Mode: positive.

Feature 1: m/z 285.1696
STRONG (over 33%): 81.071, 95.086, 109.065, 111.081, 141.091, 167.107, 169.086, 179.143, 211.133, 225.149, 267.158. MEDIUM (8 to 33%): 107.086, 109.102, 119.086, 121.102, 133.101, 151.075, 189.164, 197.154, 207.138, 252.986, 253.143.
Likely formula C15H24O5 ([M+H]+, ion C15H25O5+). Estimated probability 0.89. Elutes at 9.9 min.
Fragment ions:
  m/z 81.071 C6H9+
  m/z 95.086 C7H11+
  m/z 107.086 C8H11+
  m/z 109.065 C7H9O+
  m/z 109.102 C8H13+
  m/z 111.081 C7H11O+
  m/z 119.086 C9H11+
  m/z 121.102 C9H13+
  m/z 133.101 C10H13+
  m/z 141.091 C8H13O2+
  m/z 151.075 C9H11O2+
  m/z 167.107 C10H15O2+
  m/z 169.086 C9H13O3+
  m/z 179.143 C12H19O+
  m/z 189.164 C14H21+ loss of CH4O5
  m/z 197.154 C12H21O2+ loss of C3H4O3
  m/z 207.138 C13H19O2+ loss of C2H6O3
  m/z 211.133 C12H19O3+ loss of C3H6O2
  m/z 225.149 C13H21O3+ loss of C2H4O2

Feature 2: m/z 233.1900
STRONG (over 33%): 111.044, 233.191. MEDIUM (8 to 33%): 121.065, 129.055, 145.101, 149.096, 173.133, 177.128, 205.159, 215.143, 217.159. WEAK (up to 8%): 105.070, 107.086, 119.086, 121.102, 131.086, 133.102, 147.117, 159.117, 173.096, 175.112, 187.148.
The ion is C16H25O+. Elutes at 9.9 min.

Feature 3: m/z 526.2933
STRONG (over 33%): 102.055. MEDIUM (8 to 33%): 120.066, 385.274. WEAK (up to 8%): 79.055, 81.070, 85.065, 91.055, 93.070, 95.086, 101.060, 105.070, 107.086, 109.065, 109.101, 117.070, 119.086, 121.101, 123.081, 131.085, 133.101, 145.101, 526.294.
Probably LPE 22:6, C27H44NO7P, as [M+H]+. Estimated probability 0.79. Elutes at 9.9 min.
Fragment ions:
  m/z 79.055 C6H7+
  m/z 81.070 C6H9+
  m/z 91.055 C7H7+
  m/z 93.070 C7H9+
  m/z 95.086 C7H11+
  m/z 102.055 C4H8NO2+
  m/z 105.070 C8H9+
  m/z 107.086 C8H11+
  m/z 109.101 C8H13+
  m/z 119.086 C9H11+
  m/z 120.066 C4H10NO3+
  m/z 121.101 C9H13+
  m/z 123.081 C8H11O+
  m/z 131.085 C10H11+
  m/z 133.101 C10H13+
  m/z 385.274 C25H37O3+
  m/z 526.294 C27H45NO7P+ precursor

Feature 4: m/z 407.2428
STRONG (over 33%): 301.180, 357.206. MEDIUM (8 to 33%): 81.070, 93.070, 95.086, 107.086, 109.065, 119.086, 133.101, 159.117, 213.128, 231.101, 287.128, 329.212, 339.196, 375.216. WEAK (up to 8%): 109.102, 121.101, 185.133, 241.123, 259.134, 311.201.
Likely formula C23H34O6 ([M+H]+, ion C23H35O6+). Elutes at 9.9 min.

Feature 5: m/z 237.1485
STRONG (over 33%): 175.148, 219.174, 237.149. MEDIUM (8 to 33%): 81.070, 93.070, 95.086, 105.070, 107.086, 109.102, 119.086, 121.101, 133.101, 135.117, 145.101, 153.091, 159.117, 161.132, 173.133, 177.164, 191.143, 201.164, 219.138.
The ion is C14H21O3+. Estimated probability 1.00. Elutes at 10.0 min.
Fragment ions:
  m/z 81.070 C6H9+
  m/z 93.070 C7H9+
  m/z 95.086 C7H11+
  m/z 105.070 C8H9+
  m/z 107.086 C8H11+
  m/z 109.102 C8H13+
  m/z 119.086 C9H11+
  m/z 121.101 C9H13+
  m/z 133.101 C10H13+
  m/z 135.117 C10H15+
  m/z 145.101 C11H13+ loss of C3H8O3
  m/z 153.091 C9H13O2+ loss of C5H8O
  m/z 159.117 C12H15+ loss of C2H6O3
  m/z 161.132 C12H17+ loss of C2H4O3
  m/z 173.133 C13H17+ loss of CH2O2 + H2O
  m/z 175.148 C13H19+ loss of CH2O3
  m/z 191.143 C13H19O+ loss of CH2O2
  m/z 219.138 C14H19O2+ loss of H2O
  m/z 237.149 C14H21O3+ precursor

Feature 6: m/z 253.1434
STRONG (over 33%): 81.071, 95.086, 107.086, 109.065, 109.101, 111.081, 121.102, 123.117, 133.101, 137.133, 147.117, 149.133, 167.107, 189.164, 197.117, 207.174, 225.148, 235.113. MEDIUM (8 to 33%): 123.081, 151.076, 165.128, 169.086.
The ion is C14H21O4+. Estimated probability 1.00. Elutes at 10.0 min.
Fragment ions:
  m/z 81.071 C6H9+
  m/z 95.086 C7H11+
  m/z 107.086 C8H11+
  m/z 109.065 C7H9O+
  m/z 109.101 C8H13+
  m/z 111.081 C7H11O+
  m/z 121.102 C9H13+
  m/z 123.081 C8H11O+
  m/z 123.117 C9H15+
  m/z 133.101 C10H13+
  m/z 137.133 C10H17+
  m/z 147.117 C11H15+
  m/z 149.133 C11H17+
  m/z 151.076 C9H11O2+
  m/z 165.128 C11H17O+ loss of C3H4O3
  m/z 167.107 C10H15O2+ loss of C4H6O2
  m/z 169.086 C9H13O3+ loss of C5H8O
  m/z 197.117 C11H17O3+ loss of C3H4O

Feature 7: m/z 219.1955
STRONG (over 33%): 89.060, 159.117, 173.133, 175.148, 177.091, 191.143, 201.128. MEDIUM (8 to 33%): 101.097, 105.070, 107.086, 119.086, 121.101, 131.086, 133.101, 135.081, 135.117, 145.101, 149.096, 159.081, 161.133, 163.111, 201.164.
Likely formula C12H26O3 ([M+H]+, ion C12H27O3+). Elutes at 9.9 min.

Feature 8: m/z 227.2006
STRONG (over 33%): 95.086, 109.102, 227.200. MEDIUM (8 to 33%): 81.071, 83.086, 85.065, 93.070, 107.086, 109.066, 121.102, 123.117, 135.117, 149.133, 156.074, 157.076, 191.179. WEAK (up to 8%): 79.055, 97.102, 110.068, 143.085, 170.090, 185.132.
Likely formula C14H26O2 ([M+H]+, ion C14H27O2+). Estimated probability 0.88. Elutes at 10.0 min.
Fragment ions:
  m/z 79.055 C6H7+
  m/z 81.071 C6H9+
  m/z 83.086 C6H11+
  m/z 85.065 C5H9O+
  m/z 93.070 C7H9+
  m/z 95.086 C7H11+
  m/z 97.102 C7H13+
  m/z 107.086 C8H11+
  m/z 109.066 C7H9O+
  m/z 109.102 C8H13+
  m/z 121.102 C9H13+
  m/z 123.117 C9H15+
  m/z 149.133 C11H17+ loss of C3H10O2
  m/z 191.179 C14H23+ loss of 2 H2O
  m/z 227.200 C14H27O2+ precursor
Candidates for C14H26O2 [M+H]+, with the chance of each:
  14-hydroxytetradec-9-en-2-one, CC(=O)CCCCCCC=CCCCCO (0.12)
  not listed (0.88)

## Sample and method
Source given for the study: environmental samples
Mass spectrometer: Q Exactive
Preparation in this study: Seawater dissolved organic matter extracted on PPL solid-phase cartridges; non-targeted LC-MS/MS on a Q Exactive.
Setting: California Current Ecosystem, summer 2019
Extract: PPL solid-phase extraction
Material: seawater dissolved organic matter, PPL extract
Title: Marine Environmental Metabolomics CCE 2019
